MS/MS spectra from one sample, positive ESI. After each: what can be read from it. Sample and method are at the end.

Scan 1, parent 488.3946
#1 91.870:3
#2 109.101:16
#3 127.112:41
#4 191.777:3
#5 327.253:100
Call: Tentative composition C27H54NO6+. RT 601 s.
Peak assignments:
- m/z 327.253 C19H35O4+ (C8H19NO2 lost)
- m/z 127.112 C8H15O+
- m/z 109.101 C8H13+

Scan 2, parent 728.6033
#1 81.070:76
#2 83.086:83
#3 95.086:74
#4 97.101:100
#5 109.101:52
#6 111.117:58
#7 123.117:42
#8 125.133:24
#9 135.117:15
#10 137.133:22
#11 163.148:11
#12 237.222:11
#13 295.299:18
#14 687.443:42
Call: Tentative composition C42H82NO8+. RT 711 s.
Peak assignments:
- m/z 237.222 C16H29O+
- m/z 163.148 C12H19+
- m/z 137.133 C10H17+
- m/z 135.117 C10H15+
- m/z 125.133 C9H17+
- m/z 123.117 C9H15+
- m/z 111.117 C8H15+
- m/z 109.101 C8H13+
- m/z 97.101 C7H13+
- m/z 95.086 C7H11+
- m/z 83.086 C6H11+
- m/z 81.070 C6H9+

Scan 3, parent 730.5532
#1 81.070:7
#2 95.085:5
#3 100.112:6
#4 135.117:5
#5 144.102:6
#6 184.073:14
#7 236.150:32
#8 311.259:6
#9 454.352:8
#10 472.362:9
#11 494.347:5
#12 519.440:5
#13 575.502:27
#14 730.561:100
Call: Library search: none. No formula scored well. By mass alone: 144.102 C7H14NO2+, 135.117 C10H15+, 100.112 C6H14N+, 95.085 C7H11+, 81.070 C6H9+. RT 590 s.

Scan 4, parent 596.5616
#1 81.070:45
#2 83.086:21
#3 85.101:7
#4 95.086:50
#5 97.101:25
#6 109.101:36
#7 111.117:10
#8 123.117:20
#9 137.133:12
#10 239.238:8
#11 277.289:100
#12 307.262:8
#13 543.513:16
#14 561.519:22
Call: Tentative composition C37H74NO4+. RT 764 s.
Peak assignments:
- m/z 543.513 C37H67O2+ (2 H2O + NH3 lost)
- m/z 277.289 C20H37+
- m/z 239.238 C16H31O+
- m/z 137.133 C10H17+
- m/z 123.117 C9H15+
- m/z 111.117 C8H15+
- m/z 109.101 C8H13+
- m/z 97.101 C7H13+
- m/z 95.086 C7H11+
- m/z 85.101 C6H13+
- m/z 83.086 C6H11+
- m/z 81.070 C6H9+

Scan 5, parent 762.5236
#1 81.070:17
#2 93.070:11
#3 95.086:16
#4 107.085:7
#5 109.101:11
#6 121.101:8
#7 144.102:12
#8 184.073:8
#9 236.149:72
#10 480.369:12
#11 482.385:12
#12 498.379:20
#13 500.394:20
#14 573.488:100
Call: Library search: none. No formula scored well. By mass alone: 144.102 C7H14NO2+, 121.101 C9H13+, 109.101 C8H13+, 107.085 C8H11+, 95.086 C7H11+, 93.070 C7H9+, 81.070 C6H9+. RT 570 s.

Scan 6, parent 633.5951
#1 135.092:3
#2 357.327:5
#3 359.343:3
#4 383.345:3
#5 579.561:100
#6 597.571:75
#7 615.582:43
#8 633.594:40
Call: Tentative composition C40H77N2O3+. RT 690 s.
Peak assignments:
- m/z 633.594 C40H77N2O3+ (precursor)
- m/z 615.582 C40H75N2O2+ (H2O lost)
- m/z 597.571 C40H73N2O+ (2 H2O lost)
- m/z 579.561 C40H71N2+ (3 H2O lost)

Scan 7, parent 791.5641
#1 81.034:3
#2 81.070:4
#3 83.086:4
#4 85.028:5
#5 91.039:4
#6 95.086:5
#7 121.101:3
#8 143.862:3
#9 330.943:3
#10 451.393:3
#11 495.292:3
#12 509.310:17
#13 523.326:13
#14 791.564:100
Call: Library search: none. No formula scored well. By mass alone: 121.101 C9H13+, 95.086 C7H11+, 91.039 C3H7O3+, 85.028 C4H5O2+, 83.086 C6H11+, 81.070 C6H9+, 81.034 C5H5O+. RT 689 s.

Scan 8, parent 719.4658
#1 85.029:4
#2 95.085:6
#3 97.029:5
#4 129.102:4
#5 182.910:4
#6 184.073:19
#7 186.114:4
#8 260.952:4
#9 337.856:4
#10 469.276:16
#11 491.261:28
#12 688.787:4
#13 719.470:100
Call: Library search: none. No formula scored well. By mass alone: 95.085 C7H11+, 85.029 C4H5O2+. RT 566 s.

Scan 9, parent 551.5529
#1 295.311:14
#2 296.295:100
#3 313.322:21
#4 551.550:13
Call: Tentative composition C35H71N2O2+. RT 781 s.
Peak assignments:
- m/z 551.550 C35H71N2O2+ (precursor)
- m/z 313.322 C19H41N2O+
- m/z 296.295 C19H38NO+
- m/z 295.311 C19H39N2+
Ranked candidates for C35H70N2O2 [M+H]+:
- N-[3-(hexadecanoylamino)propyl]hexadecanamide, CCCCCCCCCCCCCCCC(=O)NCCCNC(=O)CCCCCCCCCCCCCCC, p=0.35
- not listed, p=0.65

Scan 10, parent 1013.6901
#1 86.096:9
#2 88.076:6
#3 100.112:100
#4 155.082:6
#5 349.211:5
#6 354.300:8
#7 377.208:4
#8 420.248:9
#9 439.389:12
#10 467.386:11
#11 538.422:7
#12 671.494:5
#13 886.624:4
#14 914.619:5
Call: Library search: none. No formula scored well. By mass alone: 155.082 C7H11N2O2+, 100.112 C6H14N+, 88.076 C4H10NO+, 86.096 C5H12N+. RT 551 s.

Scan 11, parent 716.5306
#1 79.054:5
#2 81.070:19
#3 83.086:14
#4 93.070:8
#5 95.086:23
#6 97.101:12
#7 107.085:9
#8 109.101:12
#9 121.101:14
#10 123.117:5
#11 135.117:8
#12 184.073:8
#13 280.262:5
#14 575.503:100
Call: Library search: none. Tentative formulas, best first: C39H74NO10+ 0.79. If C39H74NO10+: fragments: 575.503 C37H67O4+, 135.117 C10H15+, 123.117 C9H15+, 121.101 C9H13+, 109.101 C8H13+, 107.085 C8H11+, 97.101 C7H13+, 95.086 C7H11+, 93.070 C7H9+, 83.086 C6H11+, 81.070 C6H9+, 79.054 C6H7+. RT 555 s.

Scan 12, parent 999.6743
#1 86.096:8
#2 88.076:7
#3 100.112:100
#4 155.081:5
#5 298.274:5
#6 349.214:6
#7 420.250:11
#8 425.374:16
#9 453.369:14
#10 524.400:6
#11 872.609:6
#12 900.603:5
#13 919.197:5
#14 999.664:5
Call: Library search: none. No formula scored well. By mass alone: 155.081 C7H11N2O2+, 100.112 C6H14N+, 88.076 C4H10NO+, 86.096 C5H12N+. RT 529 s.

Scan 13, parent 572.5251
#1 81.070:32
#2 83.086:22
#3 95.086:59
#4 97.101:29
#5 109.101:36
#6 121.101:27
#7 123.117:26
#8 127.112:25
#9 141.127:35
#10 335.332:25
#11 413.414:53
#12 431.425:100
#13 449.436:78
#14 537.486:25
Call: Tentative composition C34H70NO5+. A better scan would help confirm this. RT 602 s.
Peak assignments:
- m/z 141.127 C9H17O+
- m/z 127.112 C8H15O+
- m/z 123.117 C9H15+
- m/z 121.101 C9H13+
- m/z 109.101 C8H13+
- m/z 97.101 C7H13+
- m/z 95.086 C7H11+
- m/z 83.086 C6H11+
- m/z 81.070 C6H9+

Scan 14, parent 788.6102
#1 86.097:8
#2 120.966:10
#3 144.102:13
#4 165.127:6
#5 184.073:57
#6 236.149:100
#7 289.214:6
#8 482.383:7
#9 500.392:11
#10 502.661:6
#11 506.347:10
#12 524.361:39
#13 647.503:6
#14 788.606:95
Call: Tentative composition C44H85NO8P+. What was isolated is the M+2 isotope of that ion. RT 548 s.

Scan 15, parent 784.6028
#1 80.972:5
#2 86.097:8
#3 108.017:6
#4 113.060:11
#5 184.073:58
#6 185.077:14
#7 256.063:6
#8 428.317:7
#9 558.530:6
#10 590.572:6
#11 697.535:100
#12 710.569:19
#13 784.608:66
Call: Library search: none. No formula scored well. By mass alone: 113.060 C6H9O2+, 86.097 C5H12N+. RT 598 s.

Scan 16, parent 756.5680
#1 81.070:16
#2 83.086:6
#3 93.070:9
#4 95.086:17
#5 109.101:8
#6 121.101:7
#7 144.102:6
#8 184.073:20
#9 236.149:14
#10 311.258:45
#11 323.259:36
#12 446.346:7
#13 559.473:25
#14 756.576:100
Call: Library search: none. No formula scored well. By mass alone: 144.102 C7H14NO2+, 121.101 C9H13+, 109.101 C8H13+, 95.086 C7H11+, 93.070 C7H9+, 83.086 C6H11+, 81.070 C6H9+. RT 621 s.

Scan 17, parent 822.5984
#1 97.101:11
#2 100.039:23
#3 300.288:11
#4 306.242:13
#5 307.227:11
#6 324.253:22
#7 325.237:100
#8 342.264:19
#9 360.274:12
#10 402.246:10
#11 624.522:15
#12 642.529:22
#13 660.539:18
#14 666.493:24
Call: Tentative composition C45H86NNaO8P+. RT 556 s.
Peak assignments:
- m/z 360.274 C19H38NO5+
- m/z 342.264 C19H36NO4+
- m/z 325.237 C19H33O4+
- m/z 324.253 C19H34NO3+
- m/z 307.227 C19H31O3+
- m/z 100.039 C4H6NO2+
- m/z 97.101 C7H13+

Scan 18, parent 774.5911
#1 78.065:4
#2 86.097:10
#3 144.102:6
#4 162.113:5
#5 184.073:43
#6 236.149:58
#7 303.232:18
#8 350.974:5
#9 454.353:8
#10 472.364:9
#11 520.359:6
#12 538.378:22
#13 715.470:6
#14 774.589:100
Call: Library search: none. No formula scored well. By mass alone: 162.113 C7H16NO3+, 144.102 C7H14NO2+, 86.097 C5H12N+. RT 522 s.

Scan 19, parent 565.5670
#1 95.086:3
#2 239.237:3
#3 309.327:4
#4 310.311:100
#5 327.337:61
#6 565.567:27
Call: [M+H]+ of C36H72N2O2; a weak lead is N-[4-(hexadecanoylamino)butyl]hexadecanamide, CCCCCCCCCCCCCCCC(=O)NCCCCNC(=O)CCCCCCCCCCCCCCC or something close to it. RT 755 s.
Peak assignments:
- m/z 565.567 C36H73N2O2+ (precursor)
- m/z 327.337 C20H43N2O+
- m/z 310.311 C20H40NO+
Ranked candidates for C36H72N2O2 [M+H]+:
- N-[4-(hexadecanoylamino)butyl]hexadecanamide, CCCCCCCCCCCCCCCC(=O)NCCCCNC(=O)CCCCCCCCCCCCCCC, p=0.69
- N-[2-(hexadecanoylamino)ethyl]octadecanamide, CCCCCCCCCCCCCCCCCC(=O)NCCNC(=O)CCCCCCCCCCCCCCC, p=0.04
- not listed, p=0.27

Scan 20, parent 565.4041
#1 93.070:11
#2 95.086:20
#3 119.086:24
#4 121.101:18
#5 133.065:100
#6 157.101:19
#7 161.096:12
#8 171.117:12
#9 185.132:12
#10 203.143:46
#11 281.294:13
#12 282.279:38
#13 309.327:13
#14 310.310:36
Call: Likely Canthaxanthin (Euglenanone), CC(C=CC=C(C)C=CC1=C(C)C(=O)CCC1(C)C)=CC=CC=C(C)C=CC=C(C)C=CC1=C(C)C(=O)CCC1(C)C (C40H52O2, [M+H]+). Likely class: Prenol lipids. RT 687 s.
Peak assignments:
- m/z 203.143 C14H19O+ from *C=C(C)C=CC1=C(C)C(=O)CCC1(C)C
- m/z 185.132 C14H17+
- m/z 171.117 C13H15+
- m/z 161.096 C11H13O+
- m/z 157.101 C12H13+
- m/z 133.065 C9H9O+
- m/z 121.101 C9H13+
- m/z 119.086 C9H11+
- m/z 95.086 C7H11+
- m/z 93.070 C7H9+
Ranked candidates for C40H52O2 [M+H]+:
- Canthaxanthin (Euglenanone), CC(C=CC=C(C)C=CC1=C(C)C(=O)CCC1(C)C)=CC=CC=C(C)C=CC=C(C)C=CC1=C(C)C(=O)CCC1(C)C, p=0.70
- CC(C=CC=C(C)C=CC1=CC(=O)C(C)CC1(C)C)=CC=CC=C(C)C=CC=C(C)C=CC1=C(C)C(=O)CCC1(C)C, p=0.05
- CC(C=CC=C(C)C=CC1=C(C)C(=O)CCC1(C)C)=CC=CC=C(C)C=CC=C(C)C=CC1C=C(C)C(=O)CC1(C)C, p=0.03
- not listed, p=0.22

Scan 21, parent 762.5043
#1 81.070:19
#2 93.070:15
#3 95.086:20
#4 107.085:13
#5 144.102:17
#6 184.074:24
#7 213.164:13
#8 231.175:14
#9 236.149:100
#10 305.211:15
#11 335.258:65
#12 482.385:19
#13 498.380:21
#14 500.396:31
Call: C43H73NO8P+; most likely C43H72NO8P as [M+H]+. No structure assigned. Likely class: Glycerophospholipids. A better scan would help confirm this. RT 530 s.
Peak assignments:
- m/z 482.385 C28H52NO5+
- m/z 335.258 C21H35O3+
- m/z 305.211 C19H29O3+
- m/z 236.149 C10H22NO5+
- m/z 231.175 C16H23O+
- m/z 213.164 C16H21+
- m/z 184.074 C5H15NO4P+
- m/z 144.102 C7H14NO2+
- m/z 107.085 C8H11+
- m/z 95.086 C7H11+
- m/z 93.070 C7H9+
- m/z 81.070 C6H9+

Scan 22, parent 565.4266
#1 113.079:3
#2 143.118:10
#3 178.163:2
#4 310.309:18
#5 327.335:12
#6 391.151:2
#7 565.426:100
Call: Tentative composition C32H62NaO4S+. This ion alone may not settle the call. RT 761 s.

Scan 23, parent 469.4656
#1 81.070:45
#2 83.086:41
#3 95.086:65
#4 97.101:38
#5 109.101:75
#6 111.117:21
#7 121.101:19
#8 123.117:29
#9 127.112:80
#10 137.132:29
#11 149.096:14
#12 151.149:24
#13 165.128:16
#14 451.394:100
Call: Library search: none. No formula scored well. By mass alone: 165.128 C11H17O+, 151.149 C11H19+, 149.096 C10H13O+, 137.132 C10H17+, 127.112 C8H15O+, 123.117 C9H15+, 121.101 C9H13+, 111.117 C8H15+, 109.101 C8H13+, 97.101 C7H13+, 95.086 C7H11+, 83.086 C6H11+, 81.070 C6H9+. RT 611 s.

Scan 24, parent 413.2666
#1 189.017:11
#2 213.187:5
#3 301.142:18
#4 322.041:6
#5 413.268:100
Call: [M+Na]+ of C24H38O4; a weak lead is Dioctyl Phthalate, CCCCCCCCOC(=O)c1ccccc1C(=O)OCCCCCCCC or something close to it. RT 545 s.
Peak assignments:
- m/z 413.268 C24H38NaO4+ (precursor)
- m/z 301.142 C16H22NaO4+ (C8H16 lost)
- m/z 189.017 C8H6NaO4+
Ranked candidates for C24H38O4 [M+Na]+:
- Dioctyl Phthalate, CCCCCCCCOC(=O)c1ccccc1C(=O)OCCCCCCCC, p=0.47
- Diisooctyl phthalate, CC(C)CCCCCOC(=O)c1ccccc1C(=O)OCCCCCC(C)C, p=0.09
- CCCCCCC(C)OC(=O)c1ccccc1C(=O)OC(C)CCCCCC, p=0.04
- bis(2-methylheptyl) benzene-1,2-dicarboxylate, CCCCCC(C)COC(=O)c1ccccc1C(=O)OCC(C)CCCCC, p=0.03
- not listed, p=0.37

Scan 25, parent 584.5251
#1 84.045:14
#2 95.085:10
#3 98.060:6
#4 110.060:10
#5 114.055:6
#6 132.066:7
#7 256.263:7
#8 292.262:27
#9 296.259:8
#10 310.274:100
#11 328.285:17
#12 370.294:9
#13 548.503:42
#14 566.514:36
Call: Probably Cer 35:1;O4, C35H69NO5, as [M+H]+. RT 600 s.
Peak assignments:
- m/z 566.514 C35H68NO4+ (H2O lost)
- m/z 548.503 C35H66NO3+ (2 H2O lost)
- m/z 328.285 C19H38NO3+
- m/z 310.274 C19H36NO2+
- m/z 296.259 C18H34NO2+
- m/z 256.263 C16H34NO+
- m/z 132.066 C5H10NO3+
- m/z 114.055 C5H8NO2+
- m/z 110.060 C6H8NO+
- m/z 98.060 C5H8NO+
- m/z 95.085 C7H11+
- m/z 84.045 C4H6NO+

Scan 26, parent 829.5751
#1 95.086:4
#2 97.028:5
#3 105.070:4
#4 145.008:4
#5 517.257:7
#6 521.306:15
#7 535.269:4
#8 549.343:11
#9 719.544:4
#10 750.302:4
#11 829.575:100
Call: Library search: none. No formula scored well. By mass alone: 105.070 C8H9+, 97.028 C5H5O2+, 95.086 C7H11+. RT 674 s.

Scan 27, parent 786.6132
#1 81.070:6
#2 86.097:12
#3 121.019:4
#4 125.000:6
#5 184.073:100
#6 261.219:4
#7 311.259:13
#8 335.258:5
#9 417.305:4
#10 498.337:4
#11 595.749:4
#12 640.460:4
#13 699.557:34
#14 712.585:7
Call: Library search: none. No formula scored well. By mass alone: 86.097 C5H12N+, 81.070 C6H9+. RT 525 s.

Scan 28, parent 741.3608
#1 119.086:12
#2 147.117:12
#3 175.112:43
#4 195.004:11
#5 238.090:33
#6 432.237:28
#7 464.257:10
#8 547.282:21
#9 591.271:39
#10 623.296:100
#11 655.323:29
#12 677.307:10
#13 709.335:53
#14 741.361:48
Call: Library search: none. Tentative formulas, best first: C34H58N2NaO12S+ 0.22. Mass differences fit CH4O to 709.335. By mass alone: 147.117 C11H15+, 119.086 C9H11+. RT 510 s.

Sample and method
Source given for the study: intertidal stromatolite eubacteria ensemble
Mass spectrometer: Q Exactive
Preparation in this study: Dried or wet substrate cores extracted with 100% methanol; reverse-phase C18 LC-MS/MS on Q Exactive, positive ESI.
Run details: method: C18 reverse phase, positive ESI, Q Exactive; setting: Middle of pool; extract: methanol (100%); time: day 1; material: stromatolite substrate core; core depth: top
Data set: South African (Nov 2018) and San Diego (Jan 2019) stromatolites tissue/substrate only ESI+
